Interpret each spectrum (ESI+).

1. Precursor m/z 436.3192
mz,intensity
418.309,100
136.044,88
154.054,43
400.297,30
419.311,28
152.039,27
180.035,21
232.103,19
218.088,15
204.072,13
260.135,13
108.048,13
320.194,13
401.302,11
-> Mass differences fit H2O to 418.309, 2 H2O to 400.297. Eluted at 10.5 min.

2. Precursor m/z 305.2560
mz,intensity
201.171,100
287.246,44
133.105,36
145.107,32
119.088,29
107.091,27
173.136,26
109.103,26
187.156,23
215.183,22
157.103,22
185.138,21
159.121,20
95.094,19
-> Mass differences fit H2O to 287.246. Small ions: 109.103 C8H13+. Eluted at 10.6 min.

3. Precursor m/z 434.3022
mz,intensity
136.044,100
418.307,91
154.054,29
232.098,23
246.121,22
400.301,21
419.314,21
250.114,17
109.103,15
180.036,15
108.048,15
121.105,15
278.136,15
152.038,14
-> Unknown. Eluted at 10.6 min.

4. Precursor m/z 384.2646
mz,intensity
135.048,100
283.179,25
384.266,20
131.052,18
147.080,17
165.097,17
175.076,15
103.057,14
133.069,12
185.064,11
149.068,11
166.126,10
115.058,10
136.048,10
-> No annotation. Eluted at 11.0 min.

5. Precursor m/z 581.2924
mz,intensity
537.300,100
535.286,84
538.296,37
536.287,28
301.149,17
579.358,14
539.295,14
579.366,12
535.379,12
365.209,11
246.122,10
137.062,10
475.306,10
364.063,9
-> Mass differences fit CO2 to 537.300, CH2O2 to 535.286. Eluted at 11.2 min.

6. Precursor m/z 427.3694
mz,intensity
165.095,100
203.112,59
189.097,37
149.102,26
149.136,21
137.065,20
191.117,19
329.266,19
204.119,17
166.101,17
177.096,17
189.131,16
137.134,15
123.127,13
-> Small ions: 137.134 C10H17+. Eluted at 11.3 min.

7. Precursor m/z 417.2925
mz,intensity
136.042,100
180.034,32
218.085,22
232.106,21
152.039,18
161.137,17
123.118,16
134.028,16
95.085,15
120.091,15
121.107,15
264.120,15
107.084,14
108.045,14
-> Small ions: 123.118 C9H15+. Eluted at 12.0 min.

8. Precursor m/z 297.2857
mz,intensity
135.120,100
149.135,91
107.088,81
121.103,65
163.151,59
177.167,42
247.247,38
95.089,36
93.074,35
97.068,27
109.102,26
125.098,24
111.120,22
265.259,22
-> Mass differences fit CH4O to 265.259. Eluted at 12.0 min.

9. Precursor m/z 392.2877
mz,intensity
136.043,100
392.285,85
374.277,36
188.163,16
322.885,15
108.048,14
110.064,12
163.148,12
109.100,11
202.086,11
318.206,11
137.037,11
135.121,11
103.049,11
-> Mass differences fit H2O to 374.277. Small ions: 103.049 C3H7N2O2+. Eluted at 12.3 min.

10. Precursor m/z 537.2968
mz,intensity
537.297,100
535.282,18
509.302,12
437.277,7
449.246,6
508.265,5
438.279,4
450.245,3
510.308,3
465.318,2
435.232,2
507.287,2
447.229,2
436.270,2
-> Mass differences fit CO to 509.302, CH2O to 507.287. Ranked ion formulas (unconfirmed): C31H41N2O6+ 0.28; C28H45N2O6S+ 0.13. Eluted at 12.6 min.

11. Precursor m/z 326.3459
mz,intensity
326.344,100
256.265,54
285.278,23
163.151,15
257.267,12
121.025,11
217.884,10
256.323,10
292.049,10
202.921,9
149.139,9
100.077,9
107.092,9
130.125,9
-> Small ions: 130.125 C7H16NO+. Eluted at 13.2 min.

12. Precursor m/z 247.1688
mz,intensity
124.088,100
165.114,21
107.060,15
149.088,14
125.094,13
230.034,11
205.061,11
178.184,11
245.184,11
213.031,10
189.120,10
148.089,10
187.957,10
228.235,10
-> Best ion formula, uncertain: C16H23O2+. Some main peaks are unassigned, so the spectrum may be mixed. Eluted at 13.5 min.

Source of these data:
Source: Homo sapiens
Acquired on: maXis
Study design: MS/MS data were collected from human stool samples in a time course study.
Material: stool
Method: maXis instrument, MS/MS
Dataset: Human Stool Study from Human Stool
